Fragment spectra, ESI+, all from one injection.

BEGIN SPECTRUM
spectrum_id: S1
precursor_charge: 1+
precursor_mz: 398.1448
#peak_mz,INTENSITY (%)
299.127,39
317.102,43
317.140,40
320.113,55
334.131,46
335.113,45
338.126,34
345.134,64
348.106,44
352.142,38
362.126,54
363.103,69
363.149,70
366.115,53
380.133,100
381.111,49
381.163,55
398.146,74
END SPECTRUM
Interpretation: Composition C18H24NO9+; not identified further. This scan alone may not settle the call. Retention time: 237 s.

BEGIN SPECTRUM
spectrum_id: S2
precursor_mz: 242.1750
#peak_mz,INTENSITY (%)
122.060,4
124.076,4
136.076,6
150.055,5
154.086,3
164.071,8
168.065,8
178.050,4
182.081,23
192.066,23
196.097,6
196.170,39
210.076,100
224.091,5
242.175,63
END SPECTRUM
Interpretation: Tentative composition C13H24NO3+. Much of the strong signal is not assigned to this ion. Retention time: 230 s.

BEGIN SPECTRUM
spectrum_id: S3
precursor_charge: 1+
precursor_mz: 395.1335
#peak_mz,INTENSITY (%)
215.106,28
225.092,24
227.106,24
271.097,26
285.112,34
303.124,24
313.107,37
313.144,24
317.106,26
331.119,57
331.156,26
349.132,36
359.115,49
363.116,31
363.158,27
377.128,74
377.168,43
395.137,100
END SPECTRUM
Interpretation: No formula scored well. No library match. Retention time: 236 s.

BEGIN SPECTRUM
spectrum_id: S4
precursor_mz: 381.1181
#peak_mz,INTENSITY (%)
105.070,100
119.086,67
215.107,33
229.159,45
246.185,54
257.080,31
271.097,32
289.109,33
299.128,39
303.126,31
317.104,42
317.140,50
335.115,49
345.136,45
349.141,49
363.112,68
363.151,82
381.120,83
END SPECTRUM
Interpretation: Tentative composition C18H21O9+. Another ion of the same compound would help confirm this. Retention time: 229 s.

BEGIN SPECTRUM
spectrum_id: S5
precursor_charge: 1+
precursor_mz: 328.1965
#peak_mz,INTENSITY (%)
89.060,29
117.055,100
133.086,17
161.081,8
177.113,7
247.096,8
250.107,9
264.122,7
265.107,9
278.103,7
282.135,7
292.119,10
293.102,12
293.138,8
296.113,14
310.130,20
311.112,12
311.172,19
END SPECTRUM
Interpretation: [M+NH4]+ of C13H26O8; a weak lead is COC(=O)COCCOCCOCCOCCOCCO or something close to it. Retention time: 230 s.
Annotated peaks: 177.113 C8H17O4+ loss of C5H13NO4 | 161.081 C7H13O4+ loss of C6H17NO4 | 133.086 C6H13O3+ loss of C7H17NO5 | 117.055 C5H9O3+ | 89.060 C4H9O2+
Ranked candidates for C13H26O8 [M+NH4]+: COC(=O)COCCOCCOCCOCCOCCO: 23% | other: 77%

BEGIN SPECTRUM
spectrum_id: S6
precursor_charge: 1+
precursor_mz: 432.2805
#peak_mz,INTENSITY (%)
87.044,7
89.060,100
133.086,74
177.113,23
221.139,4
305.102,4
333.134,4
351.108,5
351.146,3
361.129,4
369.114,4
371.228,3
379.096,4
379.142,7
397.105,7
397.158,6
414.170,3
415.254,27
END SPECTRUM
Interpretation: [M+NH4]+ of C18H38O10, probably Nonaethylene glycol, OCCOCCOCCOCCOCCOCCOCCOCCOCCO. Class: Organooxygen compounds. Retention time: 235 s.
Annotated peaks: 415.254 C18H39O10+ loss of NH3 | 221.139 C10H21O5+ from *CCOCCOCCOCCOCCO | 177.113 C8H17O4+ from *CCOCCOCCOCCO | 133.086 C6H13O3+ from *CCOCCOCCO | 89.060 C4H9O2+ from *CCOCCO | 87.044 C4H7O2+
Ranked candidates for C18H38O10 [M+NH4]+: Nonaethylene glycol, OCCOCCOCCOCCOCCOCCOCCOCCOCCO: 84% | other: 16%

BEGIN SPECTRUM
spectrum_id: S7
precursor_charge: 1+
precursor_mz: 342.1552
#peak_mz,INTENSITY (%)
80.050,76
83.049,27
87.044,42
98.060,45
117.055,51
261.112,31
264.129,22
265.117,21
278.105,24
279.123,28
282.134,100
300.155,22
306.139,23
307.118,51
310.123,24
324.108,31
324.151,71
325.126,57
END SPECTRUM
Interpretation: Neutral losses: H2O + NH3 to 307.118, C2H4O2 to 282.134. By mass alone: 117.055 C5H9O3+, 98.060 C5H8NO+, 87.044 C4H7O2+, 83.049 C5H7O+, 80.050 C5H6N+. No formula scored well. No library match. Retention time: 242 s.

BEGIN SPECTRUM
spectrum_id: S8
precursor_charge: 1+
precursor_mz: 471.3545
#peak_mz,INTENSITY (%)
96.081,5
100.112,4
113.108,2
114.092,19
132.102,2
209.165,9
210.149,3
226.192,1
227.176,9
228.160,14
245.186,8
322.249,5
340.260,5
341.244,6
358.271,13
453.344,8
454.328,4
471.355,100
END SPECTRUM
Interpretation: [M+H]+ of C24H46N4O5, probably NCCCCCC(=O)NCCCCCC(=O)NCCCCCC(=O)NCCCCCC(=O)O. Class: Fatty Acyls. Retention time: 240 s.
Annotated peaks: 471.355 C24H47N4O5+ (precursor) | 454.328 C24H44N3O5+ loss of NH3 | 453.344 C24H45N4O4+ loss of H2O | 358.271 C18H36N3O4+ from *NCCCCCC(=O)NCCCCCC(=O)NCCCCCC(=O)O | 341.244 C18H33N2O4+ from *CCCCCC(=O)NCCCCCC(=O)NCCCCCC(=O)O | 340.260 C18H34N3O3+ from *C(=O)CCCCCNC(=O)CCCCCNC(=O)CCCCCN | 322.249 C18H32N3O2+ loss of C6H15NO3 | 245.186 C12H25N2O3+ from *NCCCCCC(=O)NCCCCCC(=O)O | 228.160 C12H22NO3+ from *CCCCCC(=O)NCCCCCC(=O)O | 227.176 C12H23N2O2+ from *C(=O)CCCCCNC(=O)CCCCCN | 226.192 C12H24N3O+ | 210.149 C12H20NO2+ | 209.165 C12H21N2O+ | 132.102 C6H14NO2+ from *NCCCCCC(=O)O | 114.092 C6H12NO+ from *C(=O)CCCCCN | 113.108 C6H13N2+ | 100.112 C6H14N+ | 96.081 C6H10N+
Ranked candidates for C24H46N4O5 [M+H]+: NCCCCCC(=O)NCCCCCC(=O)NCCCCCC(=O)NCCCCCC(=O)O: 76% | other: 24%

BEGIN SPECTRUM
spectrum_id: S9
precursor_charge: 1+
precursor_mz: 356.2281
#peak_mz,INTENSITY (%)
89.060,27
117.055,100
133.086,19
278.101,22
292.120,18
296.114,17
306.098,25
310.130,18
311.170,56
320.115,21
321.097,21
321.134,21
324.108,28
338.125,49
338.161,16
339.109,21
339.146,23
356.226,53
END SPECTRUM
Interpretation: Neutral losses: C2H7N to 311.170. By mass alone: 133.086 C6H13O3+, 117.055 C5H9O3+, 89.060 C4H9O2+. No formula scored well. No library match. Retention time: 229 s.

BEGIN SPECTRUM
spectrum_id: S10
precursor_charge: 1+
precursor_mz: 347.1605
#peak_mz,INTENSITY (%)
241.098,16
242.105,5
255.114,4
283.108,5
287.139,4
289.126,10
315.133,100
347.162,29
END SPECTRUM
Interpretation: [M+H]+ of C18H22N2O5; a weak lead is COc1cc(-c2nc3c(n2O)C(=O)CC(C)(C)C3)cc(OC)c1OC or something close to it. Retention time: 231 s.
Annotated peaks: 347.162 C18H23N2O5+ (precursor) | 315.133 C17H19N2O4+ loss of CH4O | 283.108 C16H15N2O3+ loss of C2H8O2 | 241.098 C14H13N2O2+ loss of C4H10O3

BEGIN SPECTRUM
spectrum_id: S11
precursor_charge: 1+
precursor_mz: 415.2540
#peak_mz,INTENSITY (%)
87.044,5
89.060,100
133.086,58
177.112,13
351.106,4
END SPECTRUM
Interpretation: [M+H]+ of C18H38O10, probably Nonaethylene glycol, OCCOCCOCCOCCOCCOCCOCCOCCOCCO. Class: Organooxygen compounds. Retention time: 230 s.
Annotated peaks: 177.112 C8H17O4+ from *CCOCCOCCOCCO | 133.086 C6H13O3+ from *CCOCCOCCO | 89.060 C4H9O2+ from *CCOCCO | 87.044 C4H7O2+
Ranked candidates for C18H38O10 [M+H]+: Nonaethylene glycol, OCCOCCOCCOCCOCCOCCOCCOCCOCCO: 88% | other: 12%

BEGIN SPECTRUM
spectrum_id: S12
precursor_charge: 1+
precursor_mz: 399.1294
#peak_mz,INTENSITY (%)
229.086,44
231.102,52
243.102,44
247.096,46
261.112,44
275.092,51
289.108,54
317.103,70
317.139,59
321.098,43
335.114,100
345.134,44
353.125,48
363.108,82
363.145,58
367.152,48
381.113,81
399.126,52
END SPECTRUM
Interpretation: Reads as calcium adduct ion (CaC15H28O8Na+). Retention time: 243 s.

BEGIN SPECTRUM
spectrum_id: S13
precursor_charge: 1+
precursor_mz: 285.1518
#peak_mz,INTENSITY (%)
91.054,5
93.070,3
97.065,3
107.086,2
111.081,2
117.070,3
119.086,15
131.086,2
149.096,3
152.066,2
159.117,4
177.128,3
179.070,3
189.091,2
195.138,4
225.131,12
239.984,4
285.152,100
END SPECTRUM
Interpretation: Tentative composition C15H25O3S+. Retention time: 244 s.
Annotated peaks: 285.152 C15H25O3S+ (precursor) | 225.131 C13H21OS+ loss of C2H4O2 | 195.138 C12H19O2+ loss of C3H6OS | 189.091 C12H13O2+ loss of C3H12OS | 179.070 C10H11O3+ loss of C5H14S | 177.128 C12H17O+ loss of C3H8O2S | 159.117 C12H15+ loss of C3H10O3S | 152.066 C9H12S+• | 149.096 C10H13O+ loss of C5H12O2S | 131.086 C10H11+ loss of C5H14O3S | 119.086 C9H11+ loss of C6H14O3S | 117.070 C9H9+ loss of C6H16O3S | 111.081 C7H11O+ loss of C8H14O2S | 107.086 C8H11+ loss of C7H14O3S | 97.065 C6H9O+ loss of C9H16O2S | 93.070 C7H9+ loss of C8H16O3S | 91.054 C7H7+ loss of C8H18O3S

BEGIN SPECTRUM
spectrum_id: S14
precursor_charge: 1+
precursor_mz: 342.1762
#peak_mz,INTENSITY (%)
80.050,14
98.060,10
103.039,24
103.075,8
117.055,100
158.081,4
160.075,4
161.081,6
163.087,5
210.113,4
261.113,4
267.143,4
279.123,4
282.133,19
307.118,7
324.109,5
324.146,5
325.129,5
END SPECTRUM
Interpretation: Tentative composition C13H28NO9+. Retention time: 237 s.
Annotated peaks: 161.081 C7H13O4+ loss of C6H15NO5 | 117.055 C5H9O3+ | 103.075 C5H11O2+ | 103.039 C4H7O3+
Ranked candidates for C13H24O9 [M+NH4]+: COC(=O)COCCOCCOCCOCCOCC(=O)O: 27% | other: 73%

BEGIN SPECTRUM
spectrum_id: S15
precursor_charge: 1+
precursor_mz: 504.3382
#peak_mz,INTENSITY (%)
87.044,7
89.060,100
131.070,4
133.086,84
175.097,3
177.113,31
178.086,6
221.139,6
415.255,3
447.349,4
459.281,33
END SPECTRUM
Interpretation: [M+NH4]+ of C22H46O11; best candidate, uncertain: CCOCCOCCOCCOCCOCCOCCOCCOCCOCCOCCO. Class: Organooxygen compounds. Retention time: 245 s.
Annotated peaks: 459.281 C20H43O11+ loss of C2H7N | 221.139 C10H21O5+ | 178.086 C10H12NO2+ | 177.113 C8H17O4+ | 133.086 C6H13O3+ | 89.060 C4H9O2+ | 87.044 C4H7O2+
Ranked candidates for C22H46O11 [M+NH4]+: CCOCCOCCOCCOCCOCCOCCOCCOCCOCCOCCO: 64% | OCCOCCOCCOCCOCCCCOCCOCCOCCOCCOCCO: 3% | other: 33%

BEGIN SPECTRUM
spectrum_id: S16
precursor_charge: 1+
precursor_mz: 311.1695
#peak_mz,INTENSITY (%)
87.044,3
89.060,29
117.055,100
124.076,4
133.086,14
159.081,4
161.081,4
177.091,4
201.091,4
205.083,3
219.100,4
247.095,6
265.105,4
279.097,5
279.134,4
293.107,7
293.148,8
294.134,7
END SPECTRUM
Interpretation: [M+H]+ of C13H26O8; a weak lead is COC(=O)COCCOCCOCCOCCOCCO or something close to it. Retention time: 228 s.
Annotated peaks: 177.091 C11H13O2+ loss of C2H14O6 | 161.081 C7H13O4+ loss of C6H14O4 | 133.086 C6H13O3+ loss of C7H14O5 | 117.055 C5H9O3+ loss of C8H18O5 | 89.060 C4H9O2+
Ranked candidates for C13H26O8 [M+H]+: COC(=O)COCCOCCOCCOCCOCCO: 21% | other: 79%

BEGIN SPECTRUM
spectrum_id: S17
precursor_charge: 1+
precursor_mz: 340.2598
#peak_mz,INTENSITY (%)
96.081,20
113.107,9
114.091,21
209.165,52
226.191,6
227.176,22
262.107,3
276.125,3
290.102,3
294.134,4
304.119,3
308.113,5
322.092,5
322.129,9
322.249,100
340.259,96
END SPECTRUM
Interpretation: [M+H]+ of C18H33N3O3; best candidate, uncertain: O=C1CCCCCNC(=O)CCCCCNC(=O)CCCCCN1. Class: Lactams. Retention time: 228 s.
Annotated peaks: 340.259 C18H34N3O3+ (precursor) | 322.249 C18H32N3O2+ loss of H2O | 227.176 C12H23N2O2+ loss of C6H11NO | 226.191 C12H24N3O+ loss of C6H10O2 | 209.165 C12H21N2O+ loss of C6H13NO2 | 114.091 C6H12NO+ | 113.107 C6H13N2+ | 96.081 C6H10N+
Ranked candidates: O=C1CCCCCNC(=O)CCCCCNC(=O)CCCCCN1 as [M+H]+: 67% | 6-[6-(6-aminohexanoylamino)hexanoylamino]hexanoic acid, NCCCCCC(=O)NCCCCCC(=O)NCCCCCC(=O)O as [M+H-H2O]+: 3% | other: 30%

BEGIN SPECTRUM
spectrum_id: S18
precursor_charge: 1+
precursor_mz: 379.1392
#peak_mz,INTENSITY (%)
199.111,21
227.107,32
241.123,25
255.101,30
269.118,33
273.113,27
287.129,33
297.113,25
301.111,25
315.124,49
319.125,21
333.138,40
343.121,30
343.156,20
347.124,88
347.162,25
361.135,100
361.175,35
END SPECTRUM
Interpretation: Neutral losses: CH2O2 + H2O to 315.124. No formula scored well. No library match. Retention time: 242 s.

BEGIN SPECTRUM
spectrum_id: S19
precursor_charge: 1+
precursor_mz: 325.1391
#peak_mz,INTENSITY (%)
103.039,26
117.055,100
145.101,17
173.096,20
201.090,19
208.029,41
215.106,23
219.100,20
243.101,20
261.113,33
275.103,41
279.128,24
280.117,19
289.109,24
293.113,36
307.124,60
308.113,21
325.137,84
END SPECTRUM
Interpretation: Neutral losses: NH3 to 308.113, CH4O to 293.113, CH3NO to 280.117. By mass alone: 117.055 C5H9O3+, 103.039 C4H7O3+. No formula scored well. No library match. Retention time: 231 s.

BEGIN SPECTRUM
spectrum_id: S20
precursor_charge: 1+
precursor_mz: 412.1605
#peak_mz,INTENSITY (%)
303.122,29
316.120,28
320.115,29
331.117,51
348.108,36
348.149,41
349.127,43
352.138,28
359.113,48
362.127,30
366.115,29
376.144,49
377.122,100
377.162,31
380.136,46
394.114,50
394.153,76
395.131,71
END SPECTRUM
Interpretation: No formula scored well. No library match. Retention time: 234 s.

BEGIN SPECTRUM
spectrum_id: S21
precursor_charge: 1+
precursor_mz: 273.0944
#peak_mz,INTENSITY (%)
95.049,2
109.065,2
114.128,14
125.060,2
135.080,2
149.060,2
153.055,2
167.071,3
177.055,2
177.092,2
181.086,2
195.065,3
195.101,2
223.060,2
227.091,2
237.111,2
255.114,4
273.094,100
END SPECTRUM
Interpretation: C10H18NaO7+; most likely C10H18O7 as [M+Na]+. No structure assigned. Another ion of the same compound would help confirm this. Retention time: 245 s.
Annotated peaks: 273.094 C10H18NaO7+ (precursor) | 195.065 C10H11O4+ loss of H7NaO3 | 181.086 C10H13O3+ loss of H5NaO4 | 177.055 C10H9O3+ loss of H9NaO4 | 167.071 C9H11O3+ loss of CH7NaO4 | 153.055 C8H9O3+ loss of C2H9NaO4 | 149.060 C9H9O2+ loss of CH9NaO5 | 135.080 C9H11O+ loss of CH7NaO6 | 125.060 C7H9O2+ loss of C3H9NaO5 | 109.065 C7H9O+ loss of C3H9NaO6 | 95.049 C6H7O+ loss of C4H11NaO6

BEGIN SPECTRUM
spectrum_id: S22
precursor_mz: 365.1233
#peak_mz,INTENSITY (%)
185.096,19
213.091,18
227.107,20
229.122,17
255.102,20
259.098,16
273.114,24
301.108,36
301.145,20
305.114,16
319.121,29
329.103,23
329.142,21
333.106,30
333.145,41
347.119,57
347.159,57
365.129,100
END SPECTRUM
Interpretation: Neutral losses: 2 H2O to 329.103, CH2O2 + H2O to 301.108. No formula scored well. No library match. Retention time: 235 s.

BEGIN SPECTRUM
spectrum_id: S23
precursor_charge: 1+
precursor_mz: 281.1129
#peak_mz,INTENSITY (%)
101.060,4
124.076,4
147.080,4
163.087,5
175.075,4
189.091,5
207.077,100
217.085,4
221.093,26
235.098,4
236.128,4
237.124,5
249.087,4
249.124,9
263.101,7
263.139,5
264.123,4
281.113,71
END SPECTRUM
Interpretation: C13H17N2O5+; most likely C13H16N2O5 as [M+H]+. No structure assigned. Retention time: 229 s.
Annotated peaks: 281.113 C13H17N2O5+ (precursor) | 237.124 C12H17N2O3+ loss of CO2 | 221.093 C11H13N2O3+ loss of C2H4O2 | 207.077 C10H11N2O3+ loss of C3H6O2 | 189.091 C12H13O2+ loss of CH4N2O3 | 175.075 C11H11O2+ loss of C2H6N2O3 | 163.087 C9H11N2O+ loss of C4H6O4 | 101.060 C5H9O2+ loss of C8H8N2O3

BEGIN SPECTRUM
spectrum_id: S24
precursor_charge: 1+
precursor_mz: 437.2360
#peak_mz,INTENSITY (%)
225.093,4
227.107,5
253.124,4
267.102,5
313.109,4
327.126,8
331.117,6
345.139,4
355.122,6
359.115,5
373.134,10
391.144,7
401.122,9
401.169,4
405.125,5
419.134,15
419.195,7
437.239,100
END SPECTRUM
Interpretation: Composition C18H38NaO10+; not identified further. Another ion of the same compound would help confirm this. Retention time: 235 s.

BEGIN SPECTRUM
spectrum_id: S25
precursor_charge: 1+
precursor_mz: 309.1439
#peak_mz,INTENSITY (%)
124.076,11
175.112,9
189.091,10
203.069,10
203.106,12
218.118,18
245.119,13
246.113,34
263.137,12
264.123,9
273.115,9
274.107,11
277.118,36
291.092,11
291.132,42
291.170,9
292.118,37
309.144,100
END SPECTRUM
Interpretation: Composition C15H21N2O5+; not identified further. Retention time: 232 s.
Annotated peaks: 309.144 C15H21N2O5+ (precursor) | 292.118 C15H18NO5+ loss of NH3 | 277.118 C14H17N2O4+ loss of CH4O | 274.107 C15H16NO4+ loss of H2O + NH3 | 264.123 C14H18NO4+ loss of CH3NO | 246.113 C14H16NO3+ loss of CH5NO2 | 218.118 C13H16NO2+ loss of C2H5NO3 | 189.091 C12H13O2+ loss of C3H8N2O3 | 175.112 C12H15O+ loss of C3H6N2O4 | 124.076 C7H10NO+ loss of C8H11NO4

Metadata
Source given for the study: environmental samples
Acquired on: Q-Exactive
Preparation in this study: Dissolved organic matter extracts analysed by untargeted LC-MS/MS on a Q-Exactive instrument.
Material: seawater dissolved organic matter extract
Method: Q-Exactive LC-MS/MS
Project: DOM Scripps Pier - 02162016
Tags: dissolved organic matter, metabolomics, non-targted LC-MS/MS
